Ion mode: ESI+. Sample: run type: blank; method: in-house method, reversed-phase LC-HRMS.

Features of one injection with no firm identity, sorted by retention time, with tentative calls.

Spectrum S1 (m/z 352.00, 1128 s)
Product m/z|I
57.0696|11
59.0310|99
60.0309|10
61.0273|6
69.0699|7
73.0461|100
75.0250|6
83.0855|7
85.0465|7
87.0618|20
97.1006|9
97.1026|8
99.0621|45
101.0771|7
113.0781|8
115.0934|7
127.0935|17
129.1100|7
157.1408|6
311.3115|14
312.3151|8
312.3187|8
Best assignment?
Small ions: 83.0855 C6H11+, 69.0699 C5H9+, 57.0696 C4H9+.

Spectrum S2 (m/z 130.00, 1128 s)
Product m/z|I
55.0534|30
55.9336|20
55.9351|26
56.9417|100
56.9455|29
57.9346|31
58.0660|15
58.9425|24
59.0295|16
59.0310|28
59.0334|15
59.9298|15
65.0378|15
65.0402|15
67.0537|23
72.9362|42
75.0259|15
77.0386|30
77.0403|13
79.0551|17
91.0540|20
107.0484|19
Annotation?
No confident match or formula.

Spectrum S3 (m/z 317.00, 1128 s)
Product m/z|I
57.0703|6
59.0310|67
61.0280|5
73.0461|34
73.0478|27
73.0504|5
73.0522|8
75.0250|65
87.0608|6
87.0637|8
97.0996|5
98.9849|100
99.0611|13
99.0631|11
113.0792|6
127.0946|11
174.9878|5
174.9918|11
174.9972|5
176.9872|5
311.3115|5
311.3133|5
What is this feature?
Small ions: 61.0280 C2H5O2+, 57.0703 C4H9+.

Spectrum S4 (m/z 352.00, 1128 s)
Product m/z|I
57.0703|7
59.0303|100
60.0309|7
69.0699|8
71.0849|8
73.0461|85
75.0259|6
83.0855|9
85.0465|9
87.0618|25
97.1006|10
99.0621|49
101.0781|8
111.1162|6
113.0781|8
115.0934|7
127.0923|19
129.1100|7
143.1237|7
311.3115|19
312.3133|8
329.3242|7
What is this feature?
Small ions: 83.0855 C6H11+, 69.0699 C5H9+, 57.0703 C4H9+.

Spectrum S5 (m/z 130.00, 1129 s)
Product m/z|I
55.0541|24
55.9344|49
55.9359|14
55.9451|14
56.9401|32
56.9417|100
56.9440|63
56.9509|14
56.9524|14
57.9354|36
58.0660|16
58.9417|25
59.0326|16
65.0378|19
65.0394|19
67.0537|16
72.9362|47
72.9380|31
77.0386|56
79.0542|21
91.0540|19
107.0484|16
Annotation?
Not annotated.

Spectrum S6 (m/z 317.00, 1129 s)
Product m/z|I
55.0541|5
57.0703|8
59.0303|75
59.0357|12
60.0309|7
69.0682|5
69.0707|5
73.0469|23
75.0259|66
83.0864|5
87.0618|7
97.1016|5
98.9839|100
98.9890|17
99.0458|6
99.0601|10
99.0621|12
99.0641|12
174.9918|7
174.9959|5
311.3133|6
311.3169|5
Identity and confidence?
Small ions: 97.1016 C7H13+, 57.0703 C4H9+.

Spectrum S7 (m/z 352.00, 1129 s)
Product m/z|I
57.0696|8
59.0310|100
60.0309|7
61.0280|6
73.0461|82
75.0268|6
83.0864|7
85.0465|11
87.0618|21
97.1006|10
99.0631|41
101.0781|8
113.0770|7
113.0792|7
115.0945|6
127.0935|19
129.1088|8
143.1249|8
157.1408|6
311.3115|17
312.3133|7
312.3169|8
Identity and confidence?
Small ions: 61.0280 C2H5O2+, 57.0696 C4H9+.

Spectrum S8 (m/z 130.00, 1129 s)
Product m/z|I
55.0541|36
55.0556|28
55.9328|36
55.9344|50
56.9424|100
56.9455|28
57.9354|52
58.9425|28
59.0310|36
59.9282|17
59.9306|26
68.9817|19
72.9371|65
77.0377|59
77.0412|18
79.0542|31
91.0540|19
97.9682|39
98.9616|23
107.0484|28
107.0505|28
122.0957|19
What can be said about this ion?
Not annotated.

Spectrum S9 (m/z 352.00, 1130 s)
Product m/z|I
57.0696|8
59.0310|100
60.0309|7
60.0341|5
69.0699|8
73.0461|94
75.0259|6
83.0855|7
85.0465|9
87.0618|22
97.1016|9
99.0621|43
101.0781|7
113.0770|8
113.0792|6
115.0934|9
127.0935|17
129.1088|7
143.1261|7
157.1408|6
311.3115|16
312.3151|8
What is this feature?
Small ions: 97.1016 C7H13+, 83.0855 C6H11+, 69.0699 C5H9+, 57.0696 C4H9+.

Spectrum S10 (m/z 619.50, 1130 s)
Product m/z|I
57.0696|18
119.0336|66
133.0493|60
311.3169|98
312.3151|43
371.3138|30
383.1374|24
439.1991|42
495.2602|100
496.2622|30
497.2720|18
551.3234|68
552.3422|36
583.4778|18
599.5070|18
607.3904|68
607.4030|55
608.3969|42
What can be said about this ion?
Small ions: 133.0493 C5H9O4+, 57.0696 C4H9+.

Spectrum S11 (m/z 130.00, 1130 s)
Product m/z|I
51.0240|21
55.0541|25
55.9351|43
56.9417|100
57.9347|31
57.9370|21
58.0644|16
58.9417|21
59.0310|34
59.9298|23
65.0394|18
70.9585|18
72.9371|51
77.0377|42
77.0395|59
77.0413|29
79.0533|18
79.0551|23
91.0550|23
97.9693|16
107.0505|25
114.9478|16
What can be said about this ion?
Not annotated.

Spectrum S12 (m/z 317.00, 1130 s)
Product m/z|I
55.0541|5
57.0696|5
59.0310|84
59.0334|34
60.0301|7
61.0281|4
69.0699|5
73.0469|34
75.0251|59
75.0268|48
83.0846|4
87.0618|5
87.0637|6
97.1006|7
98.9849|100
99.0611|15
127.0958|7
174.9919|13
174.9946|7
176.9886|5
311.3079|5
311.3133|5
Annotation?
Small ions: 69.0699 C5H9+, 57.0696 C4H9+, 55.0541 C4H7+.

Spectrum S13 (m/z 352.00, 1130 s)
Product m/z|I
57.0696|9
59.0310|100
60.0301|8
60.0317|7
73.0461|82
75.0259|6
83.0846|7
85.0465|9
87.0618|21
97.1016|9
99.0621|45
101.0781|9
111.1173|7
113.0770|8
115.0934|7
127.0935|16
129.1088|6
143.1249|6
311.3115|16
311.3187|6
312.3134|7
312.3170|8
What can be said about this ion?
Small ions: 111.1173 C8H15+, 97.1016 C7H13+, 57.0696 C4H9+.

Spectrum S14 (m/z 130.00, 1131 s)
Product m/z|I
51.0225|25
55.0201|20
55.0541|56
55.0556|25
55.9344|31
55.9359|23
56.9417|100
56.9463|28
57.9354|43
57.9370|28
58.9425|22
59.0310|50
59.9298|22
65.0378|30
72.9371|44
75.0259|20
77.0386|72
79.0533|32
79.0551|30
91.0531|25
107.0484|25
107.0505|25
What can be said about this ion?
Unassigned.

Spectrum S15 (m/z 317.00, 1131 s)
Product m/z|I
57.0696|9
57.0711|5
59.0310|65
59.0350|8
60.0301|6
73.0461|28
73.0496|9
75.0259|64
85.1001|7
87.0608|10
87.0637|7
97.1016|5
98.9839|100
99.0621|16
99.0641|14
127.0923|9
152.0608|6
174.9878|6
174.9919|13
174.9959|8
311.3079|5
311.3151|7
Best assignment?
Small ions: 97.1016 C7H13+, 57.0696 C4H9+.

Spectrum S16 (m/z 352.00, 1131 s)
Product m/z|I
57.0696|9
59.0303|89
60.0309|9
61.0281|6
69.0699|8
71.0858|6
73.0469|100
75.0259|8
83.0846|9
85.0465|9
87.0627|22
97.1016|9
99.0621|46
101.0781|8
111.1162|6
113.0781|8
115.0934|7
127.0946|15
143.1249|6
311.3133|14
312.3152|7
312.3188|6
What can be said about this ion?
Small ions: 97.1016 C7H13+, 71.0858 C5H11+, 69.0699 C5H9+, 61.0281 C2H5O2+, 57.0696 C4H9+.

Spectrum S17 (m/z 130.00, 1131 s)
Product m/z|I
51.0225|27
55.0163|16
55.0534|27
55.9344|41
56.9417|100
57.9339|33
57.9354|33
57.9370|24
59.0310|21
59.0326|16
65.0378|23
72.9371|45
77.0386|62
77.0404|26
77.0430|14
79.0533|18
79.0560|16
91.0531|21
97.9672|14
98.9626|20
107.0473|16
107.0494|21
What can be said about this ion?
Not annotated.

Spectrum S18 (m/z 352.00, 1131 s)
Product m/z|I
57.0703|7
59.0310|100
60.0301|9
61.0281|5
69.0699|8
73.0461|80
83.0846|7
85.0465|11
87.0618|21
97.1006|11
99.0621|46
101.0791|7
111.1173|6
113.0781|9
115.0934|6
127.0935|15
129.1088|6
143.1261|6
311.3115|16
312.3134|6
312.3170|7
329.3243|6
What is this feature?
Small ions: 111.1173 C8H15+, 69.0699 C5H9+, 61.0281 C2H5O2+, 57.0703 C4H9+.

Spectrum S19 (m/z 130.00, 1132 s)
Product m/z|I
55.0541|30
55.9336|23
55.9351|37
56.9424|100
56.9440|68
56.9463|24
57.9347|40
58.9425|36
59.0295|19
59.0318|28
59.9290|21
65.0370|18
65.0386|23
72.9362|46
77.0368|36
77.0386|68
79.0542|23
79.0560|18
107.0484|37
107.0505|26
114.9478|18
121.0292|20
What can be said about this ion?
Unknown.

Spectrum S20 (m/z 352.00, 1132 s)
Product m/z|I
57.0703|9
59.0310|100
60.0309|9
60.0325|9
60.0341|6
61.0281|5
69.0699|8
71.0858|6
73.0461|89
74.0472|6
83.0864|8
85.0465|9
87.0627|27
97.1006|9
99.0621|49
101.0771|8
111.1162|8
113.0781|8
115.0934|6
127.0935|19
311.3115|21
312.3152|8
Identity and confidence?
Small ions: 71.0858 C5H11+, 69.0699 C5H9+, 61.0281 C2H5O2+, 57.0703 C4H9+.

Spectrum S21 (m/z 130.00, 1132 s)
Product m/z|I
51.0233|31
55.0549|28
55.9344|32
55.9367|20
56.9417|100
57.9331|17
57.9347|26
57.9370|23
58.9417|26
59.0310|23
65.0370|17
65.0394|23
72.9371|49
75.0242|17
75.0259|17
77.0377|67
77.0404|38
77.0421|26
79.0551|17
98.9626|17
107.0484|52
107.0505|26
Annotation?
Unknown.

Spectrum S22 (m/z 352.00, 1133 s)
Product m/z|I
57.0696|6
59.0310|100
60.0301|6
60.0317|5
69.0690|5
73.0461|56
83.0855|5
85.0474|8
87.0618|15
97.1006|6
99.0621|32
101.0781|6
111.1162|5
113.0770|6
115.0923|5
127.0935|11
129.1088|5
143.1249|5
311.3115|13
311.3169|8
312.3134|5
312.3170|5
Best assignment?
Small ions: 83.0855 C6H11+, 57.0696 C4H9+.
